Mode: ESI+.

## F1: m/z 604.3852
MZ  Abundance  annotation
87.044  36  C4H7O2+
121.065  14  C8H9O+
163.075  11  C10H11O2+
177.127  100  C12H17O+
207.102  58  C12H15O3+
219.138  8  C14H19O2+
263.164  72  C16H23O3+
475.234  2
Result: [M+NH4]+ of C34H50O8, probably Cc1cc(CCC(=O)OCCOCCOCCOC(=O)CCc2cc(C)c(O)c(C(C)(C)C)c2)cc(C(C)(C)C)c1O. (p = 0.85). RT = 713 s.
Candidates for C34H50O8 [M+NH4]+, with the chance of each: Cc1cc(CCC(=O)OCCOCCOCCOC(=O)CCc2cc(C)c(O)c(C(C)(C)C)c2)cc(C(C)(C)C)c1O (0.85) | something else (0.15)

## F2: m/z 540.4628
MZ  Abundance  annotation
76.040  20  C2H6NO2+
81.070  15  C6H9+
95.086  19  C7H11+
109.101  13  C8H13+
256.264  29  C16H34NO+
264.269  16  C18H34N+
266.284  25  C18H36N+
284.294  48  C18H38NO+
298.239  21  C17H32NO3+
522.525  100
Result: Ion C32H62NO5+, likely [M+H]+ of C32H61NO5; structure open. Class: Carboxylic acids and derivatives. (p = 1.00). RT = 712 s

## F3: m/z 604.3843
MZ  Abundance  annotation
87.044  35  C4H7O2+
121.065  17  C8H9O+
163.075  12  C10H11O2+
177.127  100  C12H17O+
207.102  59  C12H15O3+
219.138  8  C14H19O2+
263.164  65  C16H23O3+
475.231  4
Result: [M+NH4]+ of C34H50O8, probably Cc1cc(CCC(=O)OCCOCCOCCOC(=O)CCc2cc(C)c(O)c(C(C)(C)C)c2)cc(C(C)(C)C)c1O. (p = 0.85). RT = 719 s.
Candidates for C34H50O8 [M+NH4]+, with the chance of each: Cc1cc(CCC(=O)OCCOCCOCCOC(=O)CCc2cc(C)c(O)c(C(C)(C)C)c2)cc(C(C)(C)C)c1O (0.85) | something else (0.15)

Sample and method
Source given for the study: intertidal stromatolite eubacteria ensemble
Mass spectrometer: Q Exactive
Study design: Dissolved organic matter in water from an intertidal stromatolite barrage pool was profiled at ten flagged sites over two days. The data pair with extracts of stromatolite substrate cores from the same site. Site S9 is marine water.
Setting: stromatolite barrage pool
Site: S4
Material: pool water (dissolved organic matter)
Method: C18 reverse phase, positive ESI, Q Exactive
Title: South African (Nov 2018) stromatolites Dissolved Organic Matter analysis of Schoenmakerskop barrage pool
